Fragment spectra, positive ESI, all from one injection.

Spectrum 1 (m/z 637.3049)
57.0703|57.9 [C4H9+]  83.0493|33.6 [C5H7O+]  114.0958|6.2  147.1169|62.5 [C11H15+]
163.0153|6.7 [C5H8O4P+]  175.0156|7.0 [C6H8O4P+]  239.0461|8.7 [C11H12O4P+]  337.0235|100.0 [C11H15O8P2+]
393.0862|29.7 [C15H23O8P2+]  525.1809|38.9 [C25H35O8P2+]  581.2421|35.7 [C29H43O8P2+]
Result: Best ion formula, uncertain: C33H51O8P2+. tR 485 s.
Candidates for C33H50O8P2 [M+H]+, with the chance of each: CC(C)(C)c1ccc(OP2(=O)OCC3(CO2)COP(=O)(Oc2ccc(C(C)(C)C)cc2C(C)(C)C)OC3)c(C(C)(C)C)c1 49%; none of these 51%

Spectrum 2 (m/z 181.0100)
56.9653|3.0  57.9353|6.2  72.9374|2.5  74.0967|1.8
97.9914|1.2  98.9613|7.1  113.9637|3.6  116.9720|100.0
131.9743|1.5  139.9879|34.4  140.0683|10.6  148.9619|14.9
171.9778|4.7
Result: Likely inorganic or metal-containing ion. tR 463 s.

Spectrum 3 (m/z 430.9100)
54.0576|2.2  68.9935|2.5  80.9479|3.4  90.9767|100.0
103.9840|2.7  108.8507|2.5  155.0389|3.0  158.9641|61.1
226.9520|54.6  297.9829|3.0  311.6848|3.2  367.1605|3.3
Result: Likely inorganic or metal-containing ion. tR 480 s.

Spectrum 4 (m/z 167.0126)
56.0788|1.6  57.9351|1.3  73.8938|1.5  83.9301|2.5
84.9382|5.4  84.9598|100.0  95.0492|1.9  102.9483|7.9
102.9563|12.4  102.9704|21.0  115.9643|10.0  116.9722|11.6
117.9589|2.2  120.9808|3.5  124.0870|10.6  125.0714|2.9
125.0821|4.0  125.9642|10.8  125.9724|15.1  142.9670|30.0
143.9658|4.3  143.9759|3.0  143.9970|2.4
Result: Likely inorganic or metal-containing ion. tR 467 s.

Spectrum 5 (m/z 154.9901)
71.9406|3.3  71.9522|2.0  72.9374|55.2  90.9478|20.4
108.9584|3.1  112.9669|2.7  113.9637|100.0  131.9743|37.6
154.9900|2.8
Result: Likely inorganic or metal-containing ion. tR 462 s.

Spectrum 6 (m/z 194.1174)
58.0656|18.1 [C3H8N+]  70.9421|0.7  70.9581|0.7  71.9405|1.1
71.9521|3.8  77.9084|0.7  107.0491|3.1 [C7H7O+]  111.9684|10.1
111.9845|1.7  112.9667|7.3  112.9783|1.5  129.9788|3.0
130.9669|1.5  130.9774|4.0  130.9889|2.8  135.0441|63.6 [C8H7O2+]
136.0482|1.3  148.9770|5.7  194.1175|100.0 [C11H16NO2+ (precursor)]
Result: C11H16NO2+; most likely C11H16NO2 as [M]+. No structure assigned. tR 463 s.
Candidates for C11H16NO2 [M]+, with the chance of each: (4-carboxyphenyl)methyl-trimethylazanium, C[N+](C)(C)Cc1ccc(C(=O)O)cc1 53%; none of these 47%

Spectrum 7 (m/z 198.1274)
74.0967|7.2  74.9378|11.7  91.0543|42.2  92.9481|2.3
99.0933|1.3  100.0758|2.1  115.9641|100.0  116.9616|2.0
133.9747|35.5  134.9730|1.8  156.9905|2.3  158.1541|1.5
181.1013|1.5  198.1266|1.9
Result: Ion formula C14H16N+; adduct and structure open. Much of the strong signal is not assigned to this ion. tR 476 s.

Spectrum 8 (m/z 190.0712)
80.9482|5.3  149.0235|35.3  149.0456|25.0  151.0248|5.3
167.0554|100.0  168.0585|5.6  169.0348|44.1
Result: Likely siloxane background ion. tR 456 s.

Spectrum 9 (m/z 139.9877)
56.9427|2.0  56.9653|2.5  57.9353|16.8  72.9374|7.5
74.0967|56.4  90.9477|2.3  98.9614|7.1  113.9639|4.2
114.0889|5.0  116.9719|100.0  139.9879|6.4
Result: Likely inorganic or metal-containing ion. This scan alone may not settle the call. tR 486 s.

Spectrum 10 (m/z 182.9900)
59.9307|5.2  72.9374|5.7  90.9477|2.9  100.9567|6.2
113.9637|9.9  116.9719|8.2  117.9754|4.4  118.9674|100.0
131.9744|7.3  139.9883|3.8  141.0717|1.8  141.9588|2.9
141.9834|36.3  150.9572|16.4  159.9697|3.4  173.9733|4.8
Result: Likely inorganic or metal-containing ion. tR 463 s.

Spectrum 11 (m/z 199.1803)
64.9776|2.9  72.0447|5.9 [C3H6NO+]  74.0967|100.0 [C4H12N+]  76.9331|6.0
79.0635|2.8  90.9767|81.3  91.0542|52.6 [C7H7+]  92.0578|11.4
100.0758|35.2 [C5H10NO+]  102.0914|3.4  115.9643|8.1  116.9613|4.8
117.9595|82.2  134.9724|6.6  135.9698|25.7  158.1538|33.1 [C9H20NO+]
199.1809|22.8 [C11H23N2O+ (precursor)]
Result: Best ion formula, uncertain: C11H23N2O+. Likely class: Organic carbonic acids and derivatives. tR 487 s.

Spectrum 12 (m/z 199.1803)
64.9777|3.4  74.0967|100.0 [C4H12N+]  76.9332|6.6  83.0858|6.1 [C6H11+]
90.9767|61.1  91.0543|57.4 [C7H7+]  92.0576|14.0  100.0758|29.3 [C5H10NO+]
102.0912|4.3 [C5H12NO+]  115.9641|8.3  116.9616|7.4  117.9595|93.8
135.9701|26.6  158.1542|22.0 [C9H20NO+]  158.9642|3.9  191.0469|3.1
199.1806|36.4 [C11H23N2O+ (precursor)]
Result: Best ion formula, uncertain: C11H23N2O+. tR 457 s.
Candidates for C11H22N2O [M+H]+, with the chance of each: 3-cyclohexyl-1,1-diethylurea, CCN(CC)C(=O)NC1CCCCC1 49%; none of these 51%

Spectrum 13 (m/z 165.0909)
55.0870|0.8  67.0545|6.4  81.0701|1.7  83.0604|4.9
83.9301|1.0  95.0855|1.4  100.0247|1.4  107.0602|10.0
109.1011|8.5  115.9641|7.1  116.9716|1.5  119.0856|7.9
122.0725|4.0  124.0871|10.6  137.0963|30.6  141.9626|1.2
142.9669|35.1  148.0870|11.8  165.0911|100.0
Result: Ion formula C10H13O2+; adduct and structure open. May be an in-source fragment. tR 459 s.

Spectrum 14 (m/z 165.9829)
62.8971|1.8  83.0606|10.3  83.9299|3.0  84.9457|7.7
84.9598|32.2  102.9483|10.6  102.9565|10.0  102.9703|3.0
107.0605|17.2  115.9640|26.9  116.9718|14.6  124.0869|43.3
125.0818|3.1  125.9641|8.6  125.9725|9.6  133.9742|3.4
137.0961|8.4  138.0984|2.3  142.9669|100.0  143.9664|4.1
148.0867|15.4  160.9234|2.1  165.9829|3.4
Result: Likely inorganic or metal-containing ion. tR 481 s.

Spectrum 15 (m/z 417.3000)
64.9778|26.4  65.9473|5.0  90.9627|5.0  103.0231|5.6
149.0957|9.2 [C10H13O+]  164.0826|8.5  165.0915|100.0 [C10H13O2+]  177.0918|10.5 [C11H13O2+]
191.1067|7.8 [C12H15O2+]  205.1222|13.5 [C13H17O2+]
Result: C26H41O4+; most likely C26H40O4 as [M+H]+. No structure assigned. Likely class: Prenol lipids. tR 459 s.
Candidates for C26H40O4 [M+H]+, with the chance of each: Cc1c(C)c2c(c(C)c1OCC(=O)O)CCC(C)(C=CCC(C)CCCC(C)C)O2 7%; CC(=CCCCCC(C)C(=O)O)CCCC1(C)CCc2c(C)c(O)c(C)c(C)c2O1 5%; CCCCCCCC=CC1(C)CCc2c(C)c(OCCCC(=O)O)c(C)c(C)c2O1 4%; CC(=CCCC(C)CCCC1(C)CCc2c(C)c(O)c(C)c(C)c2O1)CCC(=O)O (in silico) 3%; none of these 81%

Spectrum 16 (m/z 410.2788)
80.9479|7.2  216.9228|4.2  247.2033|48.5 [C15H25N3+•]  410.2784|100.0 [C25H36N3O2+ (precursor)]
Result: Best ion formula, uncertain: C25H36N3O2+. This scan alone may not settle the call. tR 471 s.

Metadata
Organism or sample type: Rattus norvegicus
Acquired on: Q Exactive
Preparation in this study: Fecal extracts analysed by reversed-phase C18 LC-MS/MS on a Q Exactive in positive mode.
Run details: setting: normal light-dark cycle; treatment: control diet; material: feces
Project: ONR Primary - Rat - fecal
